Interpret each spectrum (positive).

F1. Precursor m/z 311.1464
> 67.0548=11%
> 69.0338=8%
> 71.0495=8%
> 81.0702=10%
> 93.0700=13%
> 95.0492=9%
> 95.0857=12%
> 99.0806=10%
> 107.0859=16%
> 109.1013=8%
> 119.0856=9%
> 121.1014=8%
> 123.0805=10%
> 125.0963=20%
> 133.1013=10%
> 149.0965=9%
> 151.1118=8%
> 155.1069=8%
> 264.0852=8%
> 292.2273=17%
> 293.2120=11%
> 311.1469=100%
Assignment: Ion formula probably C14H24NaO6+. This ion alone may not settle the call. Elutes at 3.8 min.
Fragment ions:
  67.0548: C5H7+
  69.0338: C4H5O+
  71.0495: C4H7O+
  81.0702: C6H9+
  93.0700: C7H9+
  95.0492: C6H7O+
  95.0857: C7H11+
  99.0806: C6H11O+
  107.0859: C8H11+
  109.1013: C8H13+
  119.0856: C9H11+
  121.1014: C9H13+
  123.0805: C8H11O+
  125.0963: C8H13O+
  133.1013: C10H13+
  149.0965: C10H13O+
  151.1118: C10H15O+
  155.1069: C9H15O2+
  311.1469: C14H24NaO6+ precursor

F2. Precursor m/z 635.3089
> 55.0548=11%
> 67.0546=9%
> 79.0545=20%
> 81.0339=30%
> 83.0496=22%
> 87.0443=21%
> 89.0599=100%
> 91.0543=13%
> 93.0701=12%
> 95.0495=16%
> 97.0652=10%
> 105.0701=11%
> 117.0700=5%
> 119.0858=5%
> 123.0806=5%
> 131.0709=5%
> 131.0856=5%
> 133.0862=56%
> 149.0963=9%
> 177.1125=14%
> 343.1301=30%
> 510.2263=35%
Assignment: By mass alone: 149.0963 C10H13O+, 133.0862 C6H13O3+, 131.0856 C10H11+, 131.0709 C6H11O3+, 105.0701 C8H9+, 97.0652 C6H9O+, 95.0495 C6H7O+, 93.0701 C7H9+, 91.0543 C7H7+, 89.0599 C4H9O2+, 87.0443 C4H7O2+, 83.0496 C5H7O+, 81.0339 C5H5O+, 79.0545 C6H7+, 67.0546 C5H7+, 55.0548 C4H7+. Elutes at 3.8 min.

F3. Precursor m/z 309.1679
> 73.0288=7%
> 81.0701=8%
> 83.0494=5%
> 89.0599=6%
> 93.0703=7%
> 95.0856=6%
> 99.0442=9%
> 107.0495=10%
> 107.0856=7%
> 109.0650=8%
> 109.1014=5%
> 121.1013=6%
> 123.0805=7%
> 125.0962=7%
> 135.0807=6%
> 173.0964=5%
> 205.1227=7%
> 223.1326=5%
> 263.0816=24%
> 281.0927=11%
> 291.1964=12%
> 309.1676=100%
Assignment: Ion formula probably C15H26NaO5+. Possibly formed in the source. Elutes at 3.8 min.
Fragment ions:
  73.0288: C3H5O2+
  81.0701: C6H9+
  83.0494: C5H7O+
  89.0599: C4H9O2+
  93.0703: C7H9+
  95.0856: C7H11+
  99.0442: C5H7O2+
  107.0495: C7H7O+
  107.0856: C8H11+
  109.0650: C7H9O+
  109.1014: C8H13+
  121.1013: C9H13+
  123.0805: C8H11O+
  125.0962: C8H13O+
  135.0807: C9H11O+
  173.0964: C12H13O+
  205.1227: C13H17O2+
  223.1326: C13H19O3+ (loss of C2H7NaO2)
  309.1676: C15H26NaO5+ precursor

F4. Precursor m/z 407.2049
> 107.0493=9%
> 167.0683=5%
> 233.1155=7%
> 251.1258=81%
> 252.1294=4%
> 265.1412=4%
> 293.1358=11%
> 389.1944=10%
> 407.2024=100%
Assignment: Ion formula probably C20H32NaO7+. Elutes at 3.8 min.
Fragment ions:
  107.0493: C7H7O+
  167.0683: C7H12NaO3+
  233.1155: C12H18NaO3+
  251.1258: C12H20NaO4+
  265.1412: C13H22NaO4+
  293.1358: C14H22NaO5+
  389.1944: C20H30NaO6+ (loss of H2O)
  407.2024: C20H32NaO7+ precursor

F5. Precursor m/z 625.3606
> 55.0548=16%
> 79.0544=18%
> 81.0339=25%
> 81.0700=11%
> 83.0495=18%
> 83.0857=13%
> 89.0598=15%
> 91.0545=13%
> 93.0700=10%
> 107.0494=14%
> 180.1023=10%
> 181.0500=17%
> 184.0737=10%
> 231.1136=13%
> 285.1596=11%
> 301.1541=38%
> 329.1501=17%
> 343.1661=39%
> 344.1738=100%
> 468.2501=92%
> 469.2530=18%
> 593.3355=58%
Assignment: Ion C34H49N4O7+, likely [M+H]+ of C34H48N4O7; structure open. A better scan would help confirm this. Elutes at 3.8 min.
Fragment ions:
  55.0548: C4H7+
  79.0544: C6H7+
  81.0339: C5H5O+
  81.0700: C6H9+
  83.0495: C5H7O+
  83.0857: C6H11+
  91.0545: C7H7+
  93.0700: C7H9+
  107.0494: C7H7O+
  180.1023: C10H14NO2+
  181.0500: C9H9O4+
  231.1136: C13H15N2O2+
  285.1596: C17H21N2O2+
  301.1541: C17H21N2O3+
  329.1501: C18H21N2O4+
  343.1661: C19H23N2O4+
  344.1738: C19H24N2O4+•
  468.2501: C26H34N3O5+
  593.3355: C33H45N4O6+ (loss of CH4O)

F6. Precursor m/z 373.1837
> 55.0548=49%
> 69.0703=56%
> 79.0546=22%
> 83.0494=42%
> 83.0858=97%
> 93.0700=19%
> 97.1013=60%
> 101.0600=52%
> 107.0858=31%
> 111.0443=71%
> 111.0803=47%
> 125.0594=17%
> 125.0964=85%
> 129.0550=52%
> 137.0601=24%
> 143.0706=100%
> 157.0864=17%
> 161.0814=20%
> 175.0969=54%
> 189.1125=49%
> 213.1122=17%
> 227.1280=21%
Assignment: Tentative formulas, best first: C16H30NaO8+ 0.28. By mass alone: 161.0814 C7H13O4+, 157.0864 C8H13O3+, 143.0706 C7H11O3+, 129.0550 C6H9O3+, 125.0964 C8H13O+, 111.0803 C7H11O+, 111.0443 C6H7O2+, 107.0858 C8H11+, 101.0600 C5H9O2+, 97.1013 C7H13+, 93.0700 C7H9+, 83.0858 C6H11+, 83.0494 C5H7O+, 79.0546 C6H7+, 69.0703 C5H9+, 55.0548 C4H7+. Elutes at 3.8 min.

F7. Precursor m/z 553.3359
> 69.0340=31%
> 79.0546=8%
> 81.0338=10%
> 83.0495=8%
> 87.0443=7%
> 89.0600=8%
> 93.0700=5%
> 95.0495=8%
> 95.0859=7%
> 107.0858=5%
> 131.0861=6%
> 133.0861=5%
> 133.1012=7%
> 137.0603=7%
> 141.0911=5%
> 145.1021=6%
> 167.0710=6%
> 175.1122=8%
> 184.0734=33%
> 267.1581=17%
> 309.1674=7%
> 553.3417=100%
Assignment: Tentative formulas, best first: C28H50NaO9+ 0.12. By mass alone: 167.0710 C9H11O3+, 145.1021 C11H13+, 141.0911 C8H13O2+, 137.0603 C8H9O2+, 133.1012 C10H13+, 133.0861 C6H13O3+, 131.0861 C10H11+, 107.0858 C8H11+, 95.0859 C7H11+, 95.0495 C6H7O+, 93.0700 C7H9+, 89.0600 C4H9O2+, 87.0443 C4H7O2+, 83.0495 C5H7O+, 81.0338 C5H5O+, 79.0546 C6H7+, 69.0340 C4H5O+. Elutes at 3.9 min.

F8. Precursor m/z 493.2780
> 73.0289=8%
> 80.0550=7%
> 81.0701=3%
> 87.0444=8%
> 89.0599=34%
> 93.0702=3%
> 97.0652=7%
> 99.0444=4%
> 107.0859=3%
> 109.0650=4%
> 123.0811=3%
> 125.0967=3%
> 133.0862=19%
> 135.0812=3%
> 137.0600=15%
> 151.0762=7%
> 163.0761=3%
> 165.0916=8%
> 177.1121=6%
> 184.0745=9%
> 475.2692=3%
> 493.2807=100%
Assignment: Ion formula probably C25H42NaO8+. A better scan would help confirm this. Elutes at 3.9 min.
Ranked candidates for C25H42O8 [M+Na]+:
  ciguatoxin IJKLM ring fragment, CC1CC(CO)C(O)OC2CC3OC4C(C)C(C)C5(CCCO5)OC4C(O)C(C)C3OC2C1, p=0.15
  COC1C(C)OC(C)(CC(C)C=CC=C(C)C2OC(CC(=O)O)CC(O)C2(C)O)C(O)C1C, p=0.04
  something else, p=0.81
Fragment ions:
  73.0289: C3H5O2+
  81.0701: C6H9+
  87.0444: C4H7O2+
  89.0599: C4H9O2+
  93.0702: C7H9+
  97.0652: C6H9O+
  99.0444: C5H7O2+
  107.0859: C8H11+
  109.0650: C7H9O+
  123.0811: C8H11O+
  125.0967: C8H13O+
  133.0862: C6H13O3+
  135.0812: C9H11O+
  137.0600: C8H9O2+
  151.0762: C9H11O2+
  163.0761: C10H11O2+
  165.0916: C10H13O2+
  177.1121: C8H17O4+
  475.2692: C25H40NaO7+ (loss of H2O)
  493.2807: C25H42NaO8+ precursor

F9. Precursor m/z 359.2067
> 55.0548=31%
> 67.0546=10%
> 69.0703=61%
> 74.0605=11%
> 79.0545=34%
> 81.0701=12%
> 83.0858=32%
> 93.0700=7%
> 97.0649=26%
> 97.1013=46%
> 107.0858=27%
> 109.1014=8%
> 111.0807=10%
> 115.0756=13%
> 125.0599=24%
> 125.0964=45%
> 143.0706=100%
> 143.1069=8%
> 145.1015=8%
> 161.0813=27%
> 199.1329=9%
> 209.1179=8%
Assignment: Ion formula probably C18H31O7+. A better scan would help confirm this. Elutes at 3.9 min.
Fragment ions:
  55.0548: C4H7+
  67.0546: C5H7+
  69.0703: C5H9+
  79.0545: C6H7+
  81.0701: C6H9+
  83.0858: C6H11+
  93.0700: C7H9+
  97.0649: C6H9O+
  97.1013: C7H13+
  107.0858: C8H11+
  109.1014: C8H13+
  111.0807: C7H11O+
  115.0756: C6H11O2+
  125.0599: C7H9O2+
  125.0964: C8H13O+
  143.0706: C7H11O3+
  143.1069: C8H15O2+
  145.1015: C11H13+
  161.0813: C7H13O4+
  199.1329: C11H19O3+
  209.1179: C12H17O3+

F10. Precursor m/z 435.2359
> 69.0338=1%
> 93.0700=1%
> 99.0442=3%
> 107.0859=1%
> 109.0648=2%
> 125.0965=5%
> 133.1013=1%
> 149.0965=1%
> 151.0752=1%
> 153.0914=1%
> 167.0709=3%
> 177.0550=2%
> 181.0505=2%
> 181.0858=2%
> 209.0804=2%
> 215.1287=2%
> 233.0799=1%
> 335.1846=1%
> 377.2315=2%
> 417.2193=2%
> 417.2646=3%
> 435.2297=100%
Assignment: By mass alone: 167.0709 C9H11O3+, 149.0965 C10H13O+, 133.1013 C10H13+, 125.0965 C8H13O+, 109.0648 C7H9O+, 107.0859 C8H11+, 99.0442 C5H7O2+, 93.0700 C7H9+, 69.0338 C4H5O+. Elutes at 3.9 min.

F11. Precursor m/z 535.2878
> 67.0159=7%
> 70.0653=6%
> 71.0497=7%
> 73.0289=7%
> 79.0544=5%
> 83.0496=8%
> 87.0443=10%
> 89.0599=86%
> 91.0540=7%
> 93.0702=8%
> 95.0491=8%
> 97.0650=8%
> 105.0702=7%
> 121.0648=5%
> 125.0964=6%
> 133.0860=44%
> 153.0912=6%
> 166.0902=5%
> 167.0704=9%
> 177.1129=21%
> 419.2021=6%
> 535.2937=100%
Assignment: Tentative formulas, best first: C27H44NaO9+ 0.25; C24H43N2O11+ 0.11. By mass alone: 133.0860 C6H13O3+, 125.0964 C8H13O+, 121.0648 C8H9O+, 105.0702 C8H9+, 97.0650 C6H9O+, 95.0491 C6H7O+, 93.0702 C7H9+, 91.0540 C7H7+, 89.0599 C4H9O2+, 87.0443 C4H7O2+, 83.0496 C5H7O+, 79.0544 C6H7+, 73.0289 C3H5O2+, 71.0497 C4H7O+, 70.0653 C4H8N+. Elutes at 3.9 min.

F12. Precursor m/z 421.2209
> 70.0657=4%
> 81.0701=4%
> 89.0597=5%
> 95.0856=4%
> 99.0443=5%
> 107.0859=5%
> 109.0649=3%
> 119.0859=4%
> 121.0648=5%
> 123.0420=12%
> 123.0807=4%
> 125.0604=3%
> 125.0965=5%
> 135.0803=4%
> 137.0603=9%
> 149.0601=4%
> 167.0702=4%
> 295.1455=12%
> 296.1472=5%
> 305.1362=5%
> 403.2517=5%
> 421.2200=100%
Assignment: By mass alone: 137.0603 C8H9O2+, 125.0965 C8H13O+, 125.0604 C7H9O2+, 123.0807 C8H11O+, 121.0648 C8H9O+, 119.0859 C9H11+, 109.0649 C7H9O+, 107.0859 C8H11+, 99.0443 C5H7O2+, 95.0856 C7H11+, 89.0597 C4H9O2+, 81.0701 C6H9+, 70.0657 C4H8N+. Elutes at 3.9 min.

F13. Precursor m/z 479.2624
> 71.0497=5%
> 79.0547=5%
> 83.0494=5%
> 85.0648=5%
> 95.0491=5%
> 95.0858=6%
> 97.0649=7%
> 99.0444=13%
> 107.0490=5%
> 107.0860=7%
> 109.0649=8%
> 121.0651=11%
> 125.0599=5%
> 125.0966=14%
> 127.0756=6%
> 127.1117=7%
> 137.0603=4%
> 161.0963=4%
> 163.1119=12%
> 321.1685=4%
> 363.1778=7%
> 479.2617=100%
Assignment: Tentative formulas, best first: C26H39O8+ 0.13; C24H40NaO8+ 0.13. By mass alone: 163.1119 C11H15O+, 137.0603 C8H9O2+, 127.1117 C8H15O+, 127.0756 C7H11O2+, 125.0966 C8H13O+, 125.0599 C7H9O2+, 121.0651 C8H9O+, 109.0649 C7H9O+, 107.0860 C8H11+, 107.0490 C7H7O+, 99.0444 C5H7O2+, 97.0649 C6H9O+, 95.0858 C7H11+, 95.0491 C6H7O+, 85.0648 C5H9O+, 83.0494 C5H7O+, 79.0547 C6H7+, 71.0497 C4H7O+. Elutes at 3.9 min.

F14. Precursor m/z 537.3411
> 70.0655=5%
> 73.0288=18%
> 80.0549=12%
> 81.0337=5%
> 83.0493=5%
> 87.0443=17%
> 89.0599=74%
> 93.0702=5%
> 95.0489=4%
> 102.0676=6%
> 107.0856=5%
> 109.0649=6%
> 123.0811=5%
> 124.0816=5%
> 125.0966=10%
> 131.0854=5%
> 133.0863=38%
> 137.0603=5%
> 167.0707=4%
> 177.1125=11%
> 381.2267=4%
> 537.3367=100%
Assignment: Tentative formulas, best first: C30H49O8+ 0.38. By mass alone: 137.0603 C8H9O2+, 133.0863 C6H13O3+, 131.0854 C10H11+, 125.0966 C8H13O+, 123.0811 C8H11O+, 109.0649 C7H9O+, 107.0856 C8H11+, 93.0702 C7H9+, 89.0599 C4H9O2+, 87.0443 C4H7O2+, 83.0493 C5H7O+, 81.0337 C5H5O+, 73.0288 C3H5O2+, 70.0655 C4H8N+. Elutes at 3.9 min.

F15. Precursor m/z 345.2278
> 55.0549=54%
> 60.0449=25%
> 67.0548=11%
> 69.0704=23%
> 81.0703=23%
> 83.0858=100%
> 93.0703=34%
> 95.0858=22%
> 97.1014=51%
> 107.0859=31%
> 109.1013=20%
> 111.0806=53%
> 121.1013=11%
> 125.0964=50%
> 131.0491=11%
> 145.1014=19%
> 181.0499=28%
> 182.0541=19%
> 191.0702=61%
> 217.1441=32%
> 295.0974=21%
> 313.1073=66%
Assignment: Ion formula probably C18H33O6+. Elutes at 3.9 min.
Fragment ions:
  55.0549: C4H7+
  67.0548: C5H7+
  69.0704: C5H9+
  81.0703: C6H9+
  83.0858: C6H11+
  93.0703: C7H9+
  95.0858: C7H11+
  97.1014: C7H13+
  107.0859: C8H11+
  109.1013: C8H13+
  111.0806: C7H11O+
  121.1013: C9H13+
  125.0964: C8H13O+
  131.0491: C9H7O+
  145.1014: C11H13+
  181.0499: C9H9O4+
  217.1441: C11H21O4+

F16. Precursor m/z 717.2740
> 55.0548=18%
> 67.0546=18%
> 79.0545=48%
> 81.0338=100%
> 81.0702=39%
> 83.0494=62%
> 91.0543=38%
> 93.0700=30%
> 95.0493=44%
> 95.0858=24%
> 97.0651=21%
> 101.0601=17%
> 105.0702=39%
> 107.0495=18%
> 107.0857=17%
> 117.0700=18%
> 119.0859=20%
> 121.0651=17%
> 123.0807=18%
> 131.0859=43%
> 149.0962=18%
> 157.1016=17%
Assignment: Tentative formulas, best first: C36H45O15+ 0.37; C29H50O18P+ 0.25. By mass alone: 157.1016 C12H13+, 149.0962 C10H13O+, 131.0859 C10H11+, 123.0807 C8H11O+, 121.0651 C8H9O+, 119.0859 C9H11+, 117.0700 C9H9+, 107.0857 C8H11+, 107.0495 C7H7O+, 105.0702 C8H9+, 101.0601 C5H9O2+, 97.0651 C6H9O+, 95.0858 C7H11+, 95.0493 C6H7O+, 93.0700 C7H9+, 91.0543 C7H7+, 83.0494 C5H7O+, 81.0702 C6H9+, 81.0338 C5H5O+, 79.0545 C6H7+, 67.0546 C5H7+, 55.0548 C4H7+. Elutes at 3.9 min.

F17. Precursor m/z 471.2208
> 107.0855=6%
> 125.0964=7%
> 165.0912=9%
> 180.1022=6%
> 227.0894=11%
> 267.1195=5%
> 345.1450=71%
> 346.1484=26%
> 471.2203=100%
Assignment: Ion formula probably C21H36NaO10+. This ion alone may not settle the call. Elutes at 4.0 min.

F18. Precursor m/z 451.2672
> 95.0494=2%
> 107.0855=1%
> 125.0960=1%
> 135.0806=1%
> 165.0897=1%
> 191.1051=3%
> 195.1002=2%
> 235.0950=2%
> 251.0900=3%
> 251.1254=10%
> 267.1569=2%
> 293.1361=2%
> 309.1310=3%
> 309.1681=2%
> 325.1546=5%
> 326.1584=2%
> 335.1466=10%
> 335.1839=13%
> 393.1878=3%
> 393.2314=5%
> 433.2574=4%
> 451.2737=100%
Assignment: Tentative formulas, best first: C23H40NaO7+ 0.56. If right, neutral C23H40O7, [M+Na]+. If C23H40NaO7+: fragments: 433.2574 C23H38NaO6+, 393.1878 C19H30NaO7+, 335.1839 C17H28NaO5+, 335.1466 C16H24NaO6+, 309.1681 C15H26NaO5+, 309.1310 C14H22NaO6+, 293.1361 C14H22NaO5+, 267.1569 C13H24NaO4+, 251.1254 C12H20NaO4+, 251.0900 C11H16NaO5+, 235.0950 C11H16NaO4+, 195.1002 C9H16NaO3+, 191.1051 C10H16NaO2+, 165.0897 C8H14NaO2+, 135.0806 C9H11O+, 125.0960 C8H13O+, 107.0855 C8H11+, 95.0494 C6H7O+. Precursor loses H2O to 433.2574. Elutes at 4.0 min.

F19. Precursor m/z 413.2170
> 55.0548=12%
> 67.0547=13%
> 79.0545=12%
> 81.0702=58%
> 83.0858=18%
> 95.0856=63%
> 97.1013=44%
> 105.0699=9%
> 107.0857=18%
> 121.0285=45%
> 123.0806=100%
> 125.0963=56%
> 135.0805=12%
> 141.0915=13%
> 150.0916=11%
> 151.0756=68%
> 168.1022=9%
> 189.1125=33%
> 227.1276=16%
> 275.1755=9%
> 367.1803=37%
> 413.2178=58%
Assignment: Ion formula probably C21H33O8+. Elutes at 4.0 min.
Fragment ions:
  55.0548: C4H7+
  67.0547: C5H7+
  79.0545: C6H7+
  81.0702: C6H9+
  83.0858: C6H11+
  95.0856: C7H11+
  97.1013: C7H13+
  105.0699: C8H9+
  107.0857: C8H11+
  121.0285: C7H5O2+
  123.0806: C8H11O+
  125.0963: C8H13O+
  135.0805: C9H11O+
  141.0915: C8H13O2+
  151.0756: C9H11O2+
  189.1125: C9H17O4+
  227.1276: C12H19O4+
  413.2178: C21H33O8+ precursor

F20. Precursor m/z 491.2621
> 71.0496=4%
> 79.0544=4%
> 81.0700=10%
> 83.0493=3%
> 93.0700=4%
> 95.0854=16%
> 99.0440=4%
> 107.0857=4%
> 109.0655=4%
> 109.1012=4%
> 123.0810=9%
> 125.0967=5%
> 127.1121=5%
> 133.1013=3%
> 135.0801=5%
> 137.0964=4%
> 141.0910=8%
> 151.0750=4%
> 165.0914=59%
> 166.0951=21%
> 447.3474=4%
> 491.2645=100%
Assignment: Ion formula probably C25H40NaO8+. A better scan would help confirm this. Elutes at 4.0 min.
Fragment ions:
  71.0496: C4H7O+
  79.0544: C6H7+
  81.0700: C6H9+
  83.0493: C5H7O+
  93.0700: C7H9+
  95.0854: C7H11+
  99.0440: C5H7O2+
  107.0857: C8H11+
  109.0655: C7H9O+
  109.1012: C8H13+
  123.0810: C8H11O+
  125.0967: C8H13O+
  127.1121: C8H15O+
  133.1013: C10H13+
  135.0801: C9H11O+
  137.0964: C9H13O+
  141.0910: C8H13O2+
  151.0750: C9H11O2+
  165.0914: C10H13O2+
  491.2645: C25H40NaO8+ precursor

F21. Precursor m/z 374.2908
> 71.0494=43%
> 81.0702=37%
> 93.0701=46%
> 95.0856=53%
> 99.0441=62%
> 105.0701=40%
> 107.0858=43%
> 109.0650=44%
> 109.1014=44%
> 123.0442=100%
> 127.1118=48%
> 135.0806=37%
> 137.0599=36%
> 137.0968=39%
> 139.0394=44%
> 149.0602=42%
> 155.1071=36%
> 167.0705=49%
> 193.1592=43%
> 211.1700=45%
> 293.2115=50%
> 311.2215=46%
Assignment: By mass alone: 155.1071 C9H15O2+, 139.0394 C7H7O3+, 137.0968 C9H13O+, 135.0806 C9H11O+, 127.1118 C8H15O+, 123.0442 C7H7O2+, 109.1014 C8H13+, 109.0650 C7H9O+, 107.0858 C8H11+, 105.0701 C8H9+, 99.0441 C5H7O2+, 95.0856 C7H11+, 93.0701 C7H9+, 81.0702 C6H9+, 71.0494 C4H7O+. Elutes at 4.0 min.

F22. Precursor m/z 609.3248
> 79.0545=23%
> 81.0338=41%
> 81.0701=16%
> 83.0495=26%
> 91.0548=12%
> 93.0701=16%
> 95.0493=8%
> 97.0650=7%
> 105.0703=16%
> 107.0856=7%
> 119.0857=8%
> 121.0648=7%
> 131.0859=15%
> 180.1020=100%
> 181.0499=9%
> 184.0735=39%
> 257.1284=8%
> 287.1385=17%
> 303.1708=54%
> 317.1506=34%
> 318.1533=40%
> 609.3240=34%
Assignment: By mass alone: 131.0859 C10H11+, 121.0648 C8H9O+, 119.0857 C9H11+, 107.0856 C8H11+, 105.0703 C8H9+, 97.0650 C6H9O+, 95.0493 C6H7O+, 93.0701 C7H9+, 91.0548 C7H7+, 83.0495 C5H7O+, 81.0701 C6H9+, 81.0338 C5H5O+, 79.0545 C6H7+. Elutes at 4.0 min.

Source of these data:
Organism or sample type: Homo sapiens
MS platform: Q Exactive
Material: feces
Extract: 90% methanol
Method: C18 RP-UHPLC Q Exactive positive
Swab type: S2
Title: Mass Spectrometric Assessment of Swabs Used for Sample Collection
